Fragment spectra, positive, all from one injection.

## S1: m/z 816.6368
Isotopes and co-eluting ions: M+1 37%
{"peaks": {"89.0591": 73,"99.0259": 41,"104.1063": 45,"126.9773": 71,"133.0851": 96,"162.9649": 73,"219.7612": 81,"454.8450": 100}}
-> Tentative composition C42H90NO13+. Some main peaks are unassigned, so the spectrum may be mixed. Observed at 229 s. Collision energy 35.

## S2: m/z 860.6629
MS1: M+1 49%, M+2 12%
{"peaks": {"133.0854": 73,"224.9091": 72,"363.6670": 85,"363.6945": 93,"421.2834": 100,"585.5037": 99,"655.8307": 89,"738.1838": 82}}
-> Tentative composition C44H94NO14+. A better scan would help confirm this. Some main peaks are unassigned, so the spectrum may be mixed. Observed at 229 s. Collision energy 35.

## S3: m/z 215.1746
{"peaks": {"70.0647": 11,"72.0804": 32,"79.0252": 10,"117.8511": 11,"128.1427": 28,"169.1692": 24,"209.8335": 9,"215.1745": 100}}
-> Likely formula C11H22N2O2 ([M+H]+, ion C11H23N2O2+). Class: Carboxylic acids and derivatives. (p = 0.80). Observed at 230 s. Collision energy 35.
Annotated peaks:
  m/z 70.0647 C4H8N+ (loss of C7H15NO2)
  m/z 72.0804 C4H10N+ (loss of C7H13NO2)
  m/z 128.1427 C8H18N+ (loss of C3H5NO2)
  m/z 169.1692 C10H21N2+ (loss of CH2O2)
  m/z 215.1745 C11H23N2O2+ (precursor)

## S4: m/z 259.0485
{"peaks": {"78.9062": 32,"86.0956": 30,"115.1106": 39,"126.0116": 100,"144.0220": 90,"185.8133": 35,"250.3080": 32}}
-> Tentative composition C8H11N4O4S+. A better scan would help confirm this. (p = 0.70). Observed at 230 s. Collision energy 35.
Annotated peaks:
  m/z 126.0116 C4H4N3S+ (loss of C4H7NO4)
  m/z 144.0220 C4H6N3OS+ (loss of C4H5NO3)

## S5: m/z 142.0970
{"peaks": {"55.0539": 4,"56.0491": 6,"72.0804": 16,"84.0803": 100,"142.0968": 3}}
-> Likely formula C6H11N3O ([M+H]+, ion C6H12N3O+). (p = 0.88) The spectrum may be mixed. Observed at 230 s. Collision energy 35.
Annotated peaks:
  m/z 56.0491 C3H6N+ (loss of C3H6N2O)
  m/z 72.0804 C4H10N+ (loss of C2H2N2O)
  m/z 84.0803 C5H10N+ (loss of CH2N2O)
  m/z 142.0968 C6H12N3O+ (precursor)
Chance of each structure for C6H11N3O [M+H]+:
  2-amino-4-propan-2-yl-1,4-dihydroimidazol-5-one, CC(C)C1N=C(N)NC1=O 4%
  2-amino-4-propyl-1,4-dihydroimidazol-5-one, CCCC1N=C(N)NC1=O 3%
  4-amino-5-ethyl-5-methyl-1H-imidazol-2-one, CCC1(C)NC(=O)N=C1N 3%
  2-amino-4-ethyl-4-methyl-1H-imidazol-5-one, CCC1(C)N=C(N)NC1=O 3%
  none of these 87%

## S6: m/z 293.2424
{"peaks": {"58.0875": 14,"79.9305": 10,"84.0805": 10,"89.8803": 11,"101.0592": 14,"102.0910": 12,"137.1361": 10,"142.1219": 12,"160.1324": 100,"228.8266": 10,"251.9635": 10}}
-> [M+H]+ of C14H32N2O4, probably Edetol, CC(O)CN(CCN(CC(C)O)CC(C)O)CC(C)O. Class: Organonitrogen compounds. (p = 0.90). Observed at 233 s. Collision energy 35.
Annotated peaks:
  m/z 84.0805 C5H10N+
  m/z 101.0592 C5H9O2+ (loss of C9H24N2O2)
  m/z 102.0910 C5H12NO+ (loss of C9H21NO3)
  m/z 142.1219 C8H16NO+ (loss of C6H17NO3)
  m/z 160.1324 C8H18NO2+ (*CCN(CC(C)O)CC(C)O)
Chance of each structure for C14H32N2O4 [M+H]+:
  Edetol, CC(O)CN(CCN(CC(C)O)CC(C)O)CC(C)O 90%
  none of these 10%

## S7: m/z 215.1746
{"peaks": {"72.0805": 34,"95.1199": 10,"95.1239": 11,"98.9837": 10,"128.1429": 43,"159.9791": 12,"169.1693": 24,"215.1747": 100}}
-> Likely formula C11H22N2O2 ([M+H]+, ion C11H23N2O2+). (p = 0.90). Observed at 233 s. Collision energy 35.
Annotated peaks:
  m/z 72.0805 C4H10N+ (loss of C7H13NO2)
  m/z 128.1429 C8H18N+ (loss of C3H5NO2)
  m/z 169.1693 C10H21N2+ (loss of CH2O2)
  m/z 215.1747 C11H23N2O2+ (precursor)
Chance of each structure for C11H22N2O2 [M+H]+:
  CCCCN(CCCC)N=C(C)C(=O)O (in silico) 18%
  2-[(dibutylamino)methylideneamino]acetic acid, CCCCN(C=NCC(=O)O)CCCC 5%
  2-(octylhydrazinylidene)propanoic acid, CCCCCCCCNN=C(C)C(=O)O 5%
  2-(2-ethylhexylhydrazinylidene)propanoic acid, CCCCC(CC)CNN=C(C)C(=O)O 4%
  none of these 68%

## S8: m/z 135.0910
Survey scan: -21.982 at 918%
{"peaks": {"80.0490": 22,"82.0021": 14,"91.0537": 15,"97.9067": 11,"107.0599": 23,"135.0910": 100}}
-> Likely formula C8H10N2 ([M+H]+, ion C8H11N2+). (p = 0.86). Observed at 234 s. Collision energy 35.
Annotated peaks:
  m/z 80.0490 C5H6N+ (loss of C3H5N)
  m/z 91.0537 C7H7+ (loss of CH4N2)
  m/z 107.0599 C6H7N2+ (loss of C2H4)
  m/z 135.0910 C8H11N2+ (precursor)
Chance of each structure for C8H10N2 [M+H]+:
  1-azabicyclo[2.2.2]oct-2-ene-2-carbonitrile, N#CC1=CC2CCN1CC2 5%
  1-ethyl-5-ethynyl-4-methylpyrazole, C#Cc1c(C)cnn1CC 3%
  2-[(prop-2-enylideneamino)methylidene]butanenitrile, C=CC=NC=C(C#N)CC 3%
  none of these 89%

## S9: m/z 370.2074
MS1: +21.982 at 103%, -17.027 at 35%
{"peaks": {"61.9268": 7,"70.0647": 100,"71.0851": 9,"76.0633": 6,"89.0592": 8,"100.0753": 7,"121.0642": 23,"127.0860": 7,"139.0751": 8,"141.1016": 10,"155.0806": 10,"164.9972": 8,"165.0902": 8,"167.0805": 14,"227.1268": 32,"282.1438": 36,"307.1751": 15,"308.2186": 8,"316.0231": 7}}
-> Formula: undetermined. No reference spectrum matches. Observed at 235 s. Collision energy 35.

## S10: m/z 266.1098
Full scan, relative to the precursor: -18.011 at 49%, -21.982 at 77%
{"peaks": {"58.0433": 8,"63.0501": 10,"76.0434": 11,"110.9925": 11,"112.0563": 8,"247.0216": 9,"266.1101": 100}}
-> Ion formula C10H17N3NaO4+; adduct and structure open. Another ion of the same compound would help confirm this. Observed at 235 s. Collision energy 35.

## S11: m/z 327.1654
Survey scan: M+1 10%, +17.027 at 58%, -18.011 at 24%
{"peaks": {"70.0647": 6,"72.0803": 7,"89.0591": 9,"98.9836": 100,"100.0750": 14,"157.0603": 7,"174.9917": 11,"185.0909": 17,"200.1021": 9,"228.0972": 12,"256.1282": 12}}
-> Tentative composition C14H23N4O5+. Another ion of the same compound would help confirm this. Observed at 236 s. Collision energy 35.

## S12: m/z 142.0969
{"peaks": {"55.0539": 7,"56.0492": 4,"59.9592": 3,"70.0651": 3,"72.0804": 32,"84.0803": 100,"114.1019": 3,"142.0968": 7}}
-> Likely formula C6H11N3O ([M+H]+, ion C6H12N3O+). (p = 0.88) The spectrum may be mixed. Observed at 236 s. Collision energy 35.
Annotated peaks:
  m/z 55.0539 C4H7+ (loss of C2H5N3O)
  m/z 56.0492 C3H6N+ (loss of C3H6N2O)
  m/z 72.0804 C4H10N+ (loss of C2H2N2O)
  m/z 84.0803 C5H10N+ (loss of CH2N2O)
  m/z 142.0968 C6H12N3O+ (precursor)
Chance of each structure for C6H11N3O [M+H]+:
  2-amino-4-propan-2-yl-1,4-dihydroimidazol-5-one, CC(C)C1N=C(N)NC1=O 4%
  2-amino-4-propyl-1,4-dihydroimidazol-5-one, CCCC1N=C(N)NC1=O 3%
  4-amino-5-ethyl-5-methyl-1H-imidazol-2-one, CCC1(C)NC(=O)N=C1N 3%
  2-amino-4-ethyl-4-methyl-1H-imidazol-5-one, CCC1(C)N=C(N)NC1=O 3%
  none of these 87%

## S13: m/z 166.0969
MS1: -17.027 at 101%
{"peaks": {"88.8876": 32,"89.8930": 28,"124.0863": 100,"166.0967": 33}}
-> Likely formula C8H11N3O ([M+H]+, ion C8H12N3O+). (p = 0.85). Observed at 237 s. Collision energy 35.
Annotated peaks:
  m/z 124.0863 C6H10N3+ (loss of C2H2O)
  m/z 166.0967 C8H12N3O+ (precursor)
Chance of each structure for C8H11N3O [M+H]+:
  CC(=O)Nc1ccc(C)c(N)n1 (in silico) 7%
  CC(=O)Nc1nc(N)ccc1C (in silico) 3%
  none of these 90%

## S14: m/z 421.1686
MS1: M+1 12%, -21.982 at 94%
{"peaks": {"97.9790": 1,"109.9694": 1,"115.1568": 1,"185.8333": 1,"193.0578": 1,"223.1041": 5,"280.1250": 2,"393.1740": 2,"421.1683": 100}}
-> Likely formula C17H26N4O7 ([M+Na]+, ion C17H26N4NaO7+). Another ion of the same compound would help confirm this. (p = 0.71). Observed at 238 s. Collision energy 35.
Annotated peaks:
  m/z 193.0578 C7H10N2NaO3+
  m/z 223.1041 C9H16N2NaO3+ (loss of C8H10N2O4)
  m/z 280.1250 C11H19N3NaO4+ (loss of C6H7NO3)
  m/z 421.1683 C17H26N4NaO7+ (precursor)

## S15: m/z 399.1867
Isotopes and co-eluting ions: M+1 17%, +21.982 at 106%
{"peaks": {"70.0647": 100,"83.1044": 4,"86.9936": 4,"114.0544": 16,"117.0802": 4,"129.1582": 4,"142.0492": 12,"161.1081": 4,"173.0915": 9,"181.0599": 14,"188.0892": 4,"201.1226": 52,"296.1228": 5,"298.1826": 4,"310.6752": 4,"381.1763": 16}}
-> Likely formula C17H26N4O7 ([M+H]+, ion C17H27N4O7+). Class: Polypeptides. A better scan would help confirm this. (p = 0.77). Observed at 238 s. Collision energy 35.
Annotated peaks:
  m/z 70.0647 C4H8N+
  m/z 114.0544 C5H8NO2+
  m/z 142.0492 C6H8NO3+
  m/z 173.0915 C7H13N2O3+
  m/z 181.0599 C8H9N2O3+
  m/z 201.1226 C9H17N2O3+ (loss of C8H10N2O4)
  m/z 296.1228 C13H18N3O5+ (loss of C4H9NO2)
  m/z 381.1763 C17H25N4O6+ (loss of H2O)

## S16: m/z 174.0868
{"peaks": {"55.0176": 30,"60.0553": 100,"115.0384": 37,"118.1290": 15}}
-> Likely formula C6H11N3O3 ([M+H]+, ion C6H12N3O3+). Class: Carboxylic acids and derivatives. (p = 0.81) The spectrum may be mixed. Observed at 240 s. Collision energy 35.
Annotated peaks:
  m/z 55.0176 C3H3O+ (loss of C3H9N3O2)
  m/z 115.0384 C5H7O3+ (loss of CH5N3)
Chance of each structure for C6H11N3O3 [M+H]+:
  2-oxoarginine, N=C(N)NCCCC(=O)C(=O)O 47%
  5-(hydrazinylmethylideneamino)-2-oxopentanoic acid, NN=CNCCCC(=O)C(=O)O 6%
  none of these 47%

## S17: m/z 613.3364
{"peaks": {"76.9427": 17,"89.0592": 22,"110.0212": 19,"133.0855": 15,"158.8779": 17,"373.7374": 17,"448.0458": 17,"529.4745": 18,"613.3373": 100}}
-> Tentative composition C26H54NaO14+. A better scan would help confirm this. Observed at 240 s. Collision energy 35.

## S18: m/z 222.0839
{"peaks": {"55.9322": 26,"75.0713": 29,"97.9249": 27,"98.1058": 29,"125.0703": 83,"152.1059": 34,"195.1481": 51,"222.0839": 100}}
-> Ion formula C8H13N3NaO3+; adduct and structure open. Another ion of the same compound would help confirm this. Some main peaks are unassigned, so the spectrum may be mixed. Observed at 241 s. Collision energy 35.

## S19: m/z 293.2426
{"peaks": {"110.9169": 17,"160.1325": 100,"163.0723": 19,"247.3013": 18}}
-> [M+H]+ of C14H32N2O4, probably Edetol, CC(O)CN(CCN(CC(C)O)CC(C)O)CC(C)O. Class: Organonitrogen compounds. (p = 0.71). Observed at 241 s. Collision energy 35.
Annotated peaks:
  m/z 160.1325 C8H18NO2+ (*CCN(CC(C)O)CC(C)O)
Chance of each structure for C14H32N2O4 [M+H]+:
  Edetol, CC(O)CN(CCN(CC(C)O)CC(C)O)CC(C)O 71%
  OCCCN(CCCO)CCN(CCCO)CCCO 14%
  none of these 15%

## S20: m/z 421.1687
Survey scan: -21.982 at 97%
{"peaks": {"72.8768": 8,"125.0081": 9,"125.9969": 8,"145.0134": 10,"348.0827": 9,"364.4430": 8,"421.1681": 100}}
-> Tentative composition C17H26N4NaO7+. Another ion of the same compound would help confirm this. Observed at 241 s. Collision energy 35.

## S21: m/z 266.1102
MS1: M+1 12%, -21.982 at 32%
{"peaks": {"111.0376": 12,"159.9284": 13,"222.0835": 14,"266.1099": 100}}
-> Tentative composition C10H17N3NaO4+. Another ion of the same compound would help confirm this. Observed at 242 s. Collision energy 35.

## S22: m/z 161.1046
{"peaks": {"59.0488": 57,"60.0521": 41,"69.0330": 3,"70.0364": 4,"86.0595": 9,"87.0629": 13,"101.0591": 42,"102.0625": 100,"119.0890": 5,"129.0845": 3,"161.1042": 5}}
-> Formula: undetermined. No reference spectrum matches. The spectrum may be mixed. Observed at 244 s. Collision energy 35.

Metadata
Species: Homo sapiens
Mass spectrometer: Obitrap ID-X Tribrid
Material: tibial bone
Decomposition stage: Fresh
Method: HILIC, positive ESI, metabolomics
Time: 2-10 days (fresh, pre-placement)
Clinical group: deceased body donor
Data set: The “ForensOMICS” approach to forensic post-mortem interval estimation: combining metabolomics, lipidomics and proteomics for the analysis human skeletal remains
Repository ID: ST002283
